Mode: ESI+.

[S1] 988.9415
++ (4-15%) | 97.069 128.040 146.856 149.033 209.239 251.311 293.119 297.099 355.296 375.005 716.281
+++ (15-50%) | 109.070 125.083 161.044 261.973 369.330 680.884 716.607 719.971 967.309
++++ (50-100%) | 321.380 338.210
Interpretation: No annotation. tR 2625 s.

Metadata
Sample origin: Homo sapiens
Acquired on: Orbitrap Eclipse
Material: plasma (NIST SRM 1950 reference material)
Method: MS/MS in quadrupole linear ion trap
Dataset: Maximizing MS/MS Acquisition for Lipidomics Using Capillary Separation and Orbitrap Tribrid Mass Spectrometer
